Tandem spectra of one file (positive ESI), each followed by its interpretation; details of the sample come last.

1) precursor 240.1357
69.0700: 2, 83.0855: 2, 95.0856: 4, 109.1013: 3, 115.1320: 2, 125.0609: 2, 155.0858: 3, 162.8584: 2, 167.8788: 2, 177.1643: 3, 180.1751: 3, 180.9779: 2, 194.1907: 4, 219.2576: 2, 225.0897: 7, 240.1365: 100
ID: Ion formula C14H19NNaO+; adduct and structure open. Another ion of the same compound would help confirm this. Retention time: 1065 s.

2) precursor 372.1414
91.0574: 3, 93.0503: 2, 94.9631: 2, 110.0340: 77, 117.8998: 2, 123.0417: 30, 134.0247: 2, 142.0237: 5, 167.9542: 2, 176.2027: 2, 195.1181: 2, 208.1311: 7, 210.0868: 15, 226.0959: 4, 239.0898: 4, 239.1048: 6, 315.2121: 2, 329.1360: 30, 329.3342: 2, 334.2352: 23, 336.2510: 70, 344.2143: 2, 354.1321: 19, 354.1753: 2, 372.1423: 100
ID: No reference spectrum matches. No formula scored well. Losses from the precursor: H2O to 354.1321, HNCO to 329.1360. Retention time: 1068 s.

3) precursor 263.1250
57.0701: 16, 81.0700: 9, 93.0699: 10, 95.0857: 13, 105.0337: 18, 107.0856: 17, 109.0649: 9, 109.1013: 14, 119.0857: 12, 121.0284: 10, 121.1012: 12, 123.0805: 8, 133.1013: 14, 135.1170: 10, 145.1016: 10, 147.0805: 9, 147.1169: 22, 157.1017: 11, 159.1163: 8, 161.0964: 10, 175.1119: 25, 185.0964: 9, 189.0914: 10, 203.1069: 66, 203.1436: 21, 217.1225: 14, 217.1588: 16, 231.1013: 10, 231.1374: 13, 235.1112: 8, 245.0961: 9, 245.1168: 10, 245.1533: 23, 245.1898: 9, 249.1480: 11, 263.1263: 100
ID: Best ion formula, uncertain: C13H20NaO4+. Another ion of the same compound would help confirm this. Estimated probability 0.90. Retention time: 1063 s.
Annotated peaks: 263.1263 = precursor | 203.1069 = C13H15O2+ | 189.0914 = C12H13O2+ | 185.0964 = C13H13O+ | 175.1119 = C12H15O+ | 161.0964 = C11H13O+ | 159.1163 = C12H15+ | 157.1017 = C12H13+ | 147.1169 = C11H15+ | 147.0805 = C10H11O+ | 145.1016 = C11H13+ | 135.1170 = C10H15+ | 133.1013 = C10H13+ | 123.0805 = C8H11O+ | 121.1012 = C9H13+ | 121.0284 = C7H5O2+ | 119.0857 = C9H11+ | 109.1013 = C8H13+ | 109.0649 = C7H9O+ | 107.0856 = C8H11+ | 105.0337 = C7H5O+ | 95.0857 = C7H11+ | 93.0699 = C7H9+ | 81.0700 = C6H9+ | 57.0701 = C4H9+

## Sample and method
Mass spectrometer: Q Exactive HF
Extract: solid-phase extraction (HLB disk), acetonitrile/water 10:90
Setting: river, Luxembourg monitoring
Method: LC-HRMS Q Exactive HF, positive mode
Material: river surface water
Dataset: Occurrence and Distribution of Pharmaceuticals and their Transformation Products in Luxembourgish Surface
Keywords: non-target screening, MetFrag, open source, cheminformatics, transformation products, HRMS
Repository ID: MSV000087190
